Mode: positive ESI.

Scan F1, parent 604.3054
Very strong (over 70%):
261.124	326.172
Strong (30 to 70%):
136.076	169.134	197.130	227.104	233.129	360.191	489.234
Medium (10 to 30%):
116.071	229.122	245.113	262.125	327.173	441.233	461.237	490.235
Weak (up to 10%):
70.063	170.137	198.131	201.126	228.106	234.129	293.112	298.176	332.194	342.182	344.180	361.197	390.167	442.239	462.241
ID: Ion C29H42N5O9+, likely [M+H]+ of C29H41N5O9; structure open. This scan alone may not settle the call. RT 152 s.
Ranked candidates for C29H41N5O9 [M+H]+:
beta-casochemotide-1, CC(C)C(NC(=O)C1CCCN1C(=O)C(N)Cc1ccc(O)cc1)C(=O)NC(CCC(=O)O)C(=O)N1CCCC1C(=O)O 0.33
not listed 0.67
Annotated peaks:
116.071: C5H10NO2+
136.076: C8H10NO+
169.134: C9H17N2O+
197.130: C10H17N2O2+
227.104: C10H15N2O4+
229.122: C15H17O2+
233.129: C13H17N2O2+
234.129: C17H16N+
245.113: C10H17N2O5+
261.124: C14H17N2O3+
298.176: C14H24N3O4+
342.182: C19H24N3O3+
461.237: C23H33N4O6+
489.234: C24H33N4O7+

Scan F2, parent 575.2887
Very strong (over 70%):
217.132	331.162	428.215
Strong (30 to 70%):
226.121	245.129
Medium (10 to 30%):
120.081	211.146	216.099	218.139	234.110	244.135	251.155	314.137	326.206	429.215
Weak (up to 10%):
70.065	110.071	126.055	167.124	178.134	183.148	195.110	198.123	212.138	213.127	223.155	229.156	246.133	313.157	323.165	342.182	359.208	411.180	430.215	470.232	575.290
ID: [M+H]+ of C27H38N6O8; a weak lead is NC(=O)CCC(NC(=O)C1CCCN1C(=O)C1CCCN1C(=O)C(N)Cc1ccccc1)C(=O)NC(CO)C(=O)O or something close to it. Class: Polypeptides. This scan alone may not settle the call. RT 152 s.
Ranked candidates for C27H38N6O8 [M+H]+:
NC(=O)CCC(NC(=O)C1CCCN1C(=O)C1CCCN1C(=O)C(N)Cc1ccccc1)C(=O)NC(CO)C(=O)O 0.65
not listed 0.35
Annotated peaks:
70.065: C4H8N+
110.071: C5H8N3+
120.081: C8H10N+
126.055: C6H8NO2+
178.134: C10H16N3+
183.148: C10H19N2O+
198.123: C9H16N3O2+
213.127: C15H17O+
216.099: C8H14N3O4+
217.132: C13H17N2O+
229.156: C11H21N2O3+
244.135: C15H18NO2+
245.129: C14H17N2O2+
251.155: C17H19N2+
429.215: C22H29N4O5+
470.232: C25H32N3O6+

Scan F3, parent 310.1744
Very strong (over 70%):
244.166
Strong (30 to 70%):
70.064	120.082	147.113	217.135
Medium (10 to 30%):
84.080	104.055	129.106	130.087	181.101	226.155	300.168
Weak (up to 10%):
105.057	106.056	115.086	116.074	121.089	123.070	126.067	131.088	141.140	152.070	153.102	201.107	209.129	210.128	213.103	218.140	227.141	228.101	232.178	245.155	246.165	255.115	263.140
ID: Ion formula probably C15H24N3O4+. The call may need more than this one scan. RT 154 s.
Ranked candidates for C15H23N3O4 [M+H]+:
Pro-Pro-Pro, O=C(O)C1CCCN1C(=O)C1CCCN1C(=O)C1CCCN1 0.35
not listed 0.65
Annotated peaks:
70.064: C4H8N+
84.080: C5H10N+
115.086: C5H11N2O+
120.082: C8H10N+
126.067: C5H8N3O+
130.087: C6H12NO2+
141.140: C8H17N2+
147.113: C6H15N2O2+
152.070: C8H10NO2+
153.102: C8H13N2O+
181.101: C14H13+
209.129: C11H17N2O2+
217.135: C13H17N2O+ (C2H7NO3 lost)
226.155: C11H20N3O2+ (C4H4O2 lost)
227.141: C11H19N2O3+ (C4H5NO lost)
244.166: C11H22N3O3+ (C4H2O lost)

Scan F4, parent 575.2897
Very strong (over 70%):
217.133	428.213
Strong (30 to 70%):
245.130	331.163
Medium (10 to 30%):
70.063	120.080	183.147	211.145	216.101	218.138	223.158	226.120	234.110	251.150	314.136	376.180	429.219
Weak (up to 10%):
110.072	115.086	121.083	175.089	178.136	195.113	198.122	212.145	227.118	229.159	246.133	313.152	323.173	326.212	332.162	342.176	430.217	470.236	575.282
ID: [M+H]+ of C27H38N6O8; a weak lead is NC(=O)CCC(NC(=O)C1CCCN1C(=O)C1CCCN1C(=O)C(N)Cc1ccccc1)C(=O)NC(CO)C(=O)O or something close to it. This scan alone may not settle the call. RT 154 s.
Ranked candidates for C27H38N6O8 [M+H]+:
NC(=O)CCC(NC(=O)C1CCCN1C(=O)C1CCCN1C(=O)C(N)Cc1ccccc1)C(=O)NC(CO)C(=O)O 0.54
not listed 0.46
Annotated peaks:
110.072: C5H8N3+
115.086: C5H11N2O+
120.080: C8H10N+
195.113: C10H15N2O2+
211.145: C11H19N2O2+
212.145: C15H18N+
216.101: C13H14NO2+
217.133: C13H17N2O+
227.118: C14H15N2O+
229.159: C16H21O+
326.212: C21H28NO2+
342.176: C14H24N5O5+
376.180: C14H26N5O7+
470.236: C24H32N5O5+
575.282: C27H39N6O8+ (precursor)

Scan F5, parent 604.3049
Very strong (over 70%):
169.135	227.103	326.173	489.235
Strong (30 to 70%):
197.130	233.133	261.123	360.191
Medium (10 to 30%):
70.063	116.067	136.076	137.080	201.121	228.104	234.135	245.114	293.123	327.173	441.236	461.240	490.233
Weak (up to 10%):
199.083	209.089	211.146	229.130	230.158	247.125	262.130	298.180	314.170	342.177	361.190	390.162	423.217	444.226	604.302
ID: Ion formula probably C29H42N5O9+. This scan alone may not settle the call. RT 154 s.
Ranked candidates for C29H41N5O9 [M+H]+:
beta-casochemotide-1, CC(C)C(NC(=O)C1CCCN1C(=O)C(N)Cc1ccc(O)cc1)C(=O)NC(CCC(=O)O)C(=O)N1CCCC1C(=O)O 0.25
not listed 0.75
Annotated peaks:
136.076: C8H10NO+
169.135: C9H17N2O+
197.130: C10H17N2O2+
209.089: C5H13N4O5+
227.103: C10H15N2O4+
229.130: C9H17N4O3+
230.158: C9H20N5O2+
233.133: C18H17+
247.125: C17H15N2+
261.123: C14H17N2O3+
298.180: C19H24NO2+
489.235: C24H33N4O7+
604.302: C29H42N5O9+ (precursor)

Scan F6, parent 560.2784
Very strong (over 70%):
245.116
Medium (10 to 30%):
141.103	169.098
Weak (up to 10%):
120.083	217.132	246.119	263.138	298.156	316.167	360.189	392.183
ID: Likely CC(N)C(=O)N1CCCC1C(=O)NC(Cc1ccccc1)C(=O)N1CCCC1C(=O)NC(CCC(=O)O)C(=O)O or a close isomer (C27H37N5O8, [M+H]+). RT 156 s.
Ranked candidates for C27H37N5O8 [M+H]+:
CC(N)C(=O)N1CCCC1C(=O)NC(Cc1ccccc1)C(=O)N1CCCC1C(=O)NC(CCC(=O)O)C(=O)O 0.76
not listed 0.24
Annotated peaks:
141.103: C7H13N2O+
169.098: C8H13N2O2+
245.116: C15H17O3+

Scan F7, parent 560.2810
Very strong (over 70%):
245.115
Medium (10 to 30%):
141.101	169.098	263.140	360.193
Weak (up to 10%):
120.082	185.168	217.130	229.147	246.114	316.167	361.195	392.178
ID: Likely CC(N)C(=O)N1CCCC1C(=O)NC(Cc1ccccc1)C(=O)N1CCCC1C(=O)NC(CCC(=O)O)C(=O)O or a close isomer (C27H37N5O8, [M+H]+). Class: Polypeptides. RT 158 s.
Ranked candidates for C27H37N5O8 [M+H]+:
CC(N)C(=O)N1CCCC1C(=O)NC(Cc1ccccc1)C(=O)N1CCCC1C(=O)NC(CCC(=O)O)C(=O)O 0.76
not listed 0.24
Annotated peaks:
120.082: C8H10N+
141.101: C7H13N2O+
169.098: C8H13N2O2+
217.130: C8H17N4O3+
246.114: C14H16NO3+

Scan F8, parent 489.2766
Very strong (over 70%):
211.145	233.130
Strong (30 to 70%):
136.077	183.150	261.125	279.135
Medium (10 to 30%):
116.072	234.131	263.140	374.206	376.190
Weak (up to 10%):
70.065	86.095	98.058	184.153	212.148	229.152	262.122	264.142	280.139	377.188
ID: [M+H]+ of C25H36N4O6; a weak lead is CC(C)CC(N)C(=O)N1CCCC1C(=O)NC(Cc1ccc(O)cc1)C(=O)N1CCCC1C(=O)O or something close to it. Class: Polypeptides. This scan alone may not settle the call. RT 160 s.
Ranked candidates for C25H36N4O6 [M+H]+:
CC(C)CC(N)C(=O)N1CCCC1C(=O)NC(Cc1ccc(O)cc1)C(=O)N1CCCC1C(=O)O 0.30
CCC(C)C(N)C(=O)N1CCCC1C(=O)NC(Cc1ccc(O)cc1)C(=O)N1CCCC1C(=O)O (in silico) 0.05
not listed 0.65
Annotated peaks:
70.065: C4H8N+
116.072: C5H10NO2+
136.077: C8H10NO+
183.150: C10H19N2O+
211.145: C11H19N2O2+
229.152: C11H21N2O3+
262.122: C18H16NO+
263.140: C14H19N2O3+
374.206: C20H28N3O4+

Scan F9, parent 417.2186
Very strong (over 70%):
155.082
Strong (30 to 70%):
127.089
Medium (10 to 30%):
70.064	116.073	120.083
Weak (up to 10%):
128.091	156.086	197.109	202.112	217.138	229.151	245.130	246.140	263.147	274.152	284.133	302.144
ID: Ion formula probably C21H29N4O5+. This scan alone may not settle the call. RT 160 s.
Annotated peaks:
70.064: C4H8N+
155.082: C7H11N2O2+

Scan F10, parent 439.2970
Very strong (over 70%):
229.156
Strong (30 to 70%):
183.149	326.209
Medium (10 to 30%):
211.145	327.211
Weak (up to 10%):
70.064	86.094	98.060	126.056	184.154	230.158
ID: Ion formula probably C22H39N4O5+. This scan alone may not settle the call. RT 162 s.
Annotated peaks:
70.064: C4H8N+
98.060: C5H8NO+
183.149: C10H19N2O+
211.145: C11H19N2O2+

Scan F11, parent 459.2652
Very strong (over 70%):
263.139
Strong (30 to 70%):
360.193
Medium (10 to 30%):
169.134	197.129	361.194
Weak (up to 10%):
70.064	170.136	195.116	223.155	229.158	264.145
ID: Ion formula probably C24H35N4O5+. This scan alone may not settle the call. RT 162 s.
Annotated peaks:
70.064: C4H8N+
169.134: C9H17N2O+
195.116: C15H15+
197.129: C10H17N2O2+
229.158: C16H21O+
263.139: C14H19N2O3+
360.193: C19H26N3O4+ (C5H9NO lost)

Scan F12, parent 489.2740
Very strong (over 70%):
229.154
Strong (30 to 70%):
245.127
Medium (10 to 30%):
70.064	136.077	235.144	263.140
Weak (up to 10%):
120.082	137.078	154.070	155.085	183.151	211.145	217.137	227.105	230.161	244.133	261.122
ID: [M+H]+ of C25H36N4O6; a weak lead is CC(C)CC(N)C(=O)N1CCCC1C(=O)NC(Cc1ccc(O)cc1)C(=O)N1CCCC1C(=O)O or something close to it. Class: Polypeptides. This scan alone may not settle the call. RT 162 s.
Ranked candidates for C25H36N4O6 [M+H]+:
CC(C)CC(N)C(=O)N1CCCC1C(=O)NC(Cc1ccc(O)cc1)C(=O)N1CCCC1C(=O)O 0.30
CCC(C)C(N)C(=O)N1CCCC1C(=O)NC(Cc1ccc(O)cc1)C(=O)N1CCCC1C(=O)O (in silico) 0.05
not listed 0.65
Annotated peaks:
70.064: C4H8N+
120.082: C8H10N+
136.077: C8H10NO+
154.070: C4H12NO5+
183.151: C10H19N2O+
211.145: C11H19N2O2+
229.154: C11H21N2O3+
235.144: C13H19N2O2+
244.133: C15H18NO2+

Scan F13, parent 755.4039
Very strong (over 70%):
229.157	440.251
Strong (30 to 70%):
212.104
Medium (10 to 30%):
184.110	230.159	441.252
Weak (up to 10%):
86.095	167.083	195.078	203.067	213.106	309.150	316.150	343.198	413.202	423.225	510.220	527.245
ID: Ion C33H55N8O12+, likely [M+H]+ of C33H54N8O12; structure open. RT 164 s.
Annotated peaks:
167.083: C8H11N2O2+
195.078: C9H11N2O3+
212.104: C9H14N3O3+

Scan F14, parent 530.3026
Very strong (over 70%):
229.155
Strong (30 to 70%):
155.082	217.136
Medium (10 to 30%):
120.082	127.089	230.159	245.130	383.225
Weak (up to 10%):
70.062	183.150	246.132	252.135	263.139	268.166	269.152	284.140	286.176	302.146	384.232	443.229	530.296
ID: [M+H]+ of C27H39N5O6; a weak lead is CCC(C)C(NC(=O)C1CCCN1C(=O)CNC(=O)C1CCCN1C(=O)C(N)Cc1ccccc1)C(=O)O or something close to it. Class: Polypeptides. RT 165 s.
Ranked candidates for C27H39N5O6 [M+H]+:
CCC(C)C(NC(=O)C1CCCN1C(=O)CNC(=O)C1CCCN1C(=O)C(N)Cc1ccccc1)C(=O)O 0.36
CC(C)CC(NC(=O)C1CCCN1C(=O)CNC(=O)C1CCCN1C(=O)C(N)Cc1ccccc1)C(=O)O (in silico) 0.08
CCC(C)C(NC(=O)C1CCCN1C(=O)C(Cc1ccccc1)NC(=O)C1CCCN1C(=O)CN)C(=O)O 0.04
not listed 0.52
Annotated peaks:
120.082: C8H10N+
155.082: C7H11N2O2+
183.150: C10H19N2O+
217.136: C13H17N2O+
229.155: C11H21N2O3+
263.139: C14H19N2O3+
286.176: C13H24N3O4+
530.296: C27H40N5O6+ (precursor)

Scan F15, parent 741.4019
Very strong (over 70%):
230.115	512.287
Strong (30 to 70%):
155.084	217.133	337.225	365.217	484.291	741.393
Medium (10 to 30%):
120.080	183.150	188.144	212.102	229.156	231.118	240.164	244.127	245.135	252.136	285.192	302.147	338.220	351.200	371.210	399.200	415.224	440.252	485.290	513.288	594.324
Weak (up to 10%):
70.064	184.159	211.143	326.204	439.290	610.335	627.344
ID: [M+H]+ of C36H52N8O9; a weak lead is CCC(C)C(NC(=O)C1CCCN1C(=O)CNC(=O)C1CCCN1C(=O)C(N)Cc1ccccc1)C(=O)N1CCCC1C(=O)NC(CC(N)=O)C(=O)O or something close to it. This scan alone may not settle the call. RT 166 s.
Ranked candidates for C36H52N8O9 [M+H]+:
CCC(C)C(NC(=O)C1CCCN1C(=O)CNC(=O)C1CCCN1C(=O)C(N)Cc1ccccc1)C(=O)N1CCCC1C(=O)NC(CC(N)=O)C(=O)O 0.58
not listed 0.42
Annotated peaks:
70.064: C4H8N+
120.080: C8H10N+
155.084: C12H11+
183.150: C10H19N2O+
188.144: C13H18N+
212.102: C9H14N3O3+
217.133: C13H17N2O+
229.156: C11H21N2O3+
240.164: C7H22N5O4+
285.192: C13H25N4O3+
741.393: C36H53N8O9+ (precursor)

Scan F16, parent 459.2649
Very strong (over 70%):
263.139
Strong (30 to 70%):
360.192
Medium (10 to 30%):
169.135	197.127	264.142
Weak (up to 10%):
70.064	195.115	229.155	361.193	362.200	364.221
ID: Ion formula probably C24H35N4O5+. This scan alone may not settle the call. RT 167 s.
Ranked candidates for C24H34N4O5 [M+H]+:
CC(C)C(N)C(=O)N1CCCC1C(=O)N1CCCC1C(=O)NC(Cc1ccccc1)C(=O)O (in silico) 0.07
CC(C)C(N)C(=O)N1CCCC1C(=O)NC(Cc1ccccc1)C(=O)N1CCCC1C(=O)O (in silico) 0.03
not listed 0.90
Annotated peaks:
70.064: C4H8N+
169.135: C9H17N2O+
197.127: C10H17N2O2+
263.139: C14H19N2O3+
360.192: C19H26N3O4+ (C5H9NO lost)
364.221: C19H30N3O4+ (C5H5NO lost)

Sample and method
Organism or sample type: Pseudomonas aeruginosa
MS platform: microTOF LC
Extract: ethyl acetate/methanol
Strain: PA14
Genotype: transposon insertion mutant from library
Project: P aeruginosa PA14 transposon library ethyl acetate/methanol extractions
Tags: proteomics
MassIVE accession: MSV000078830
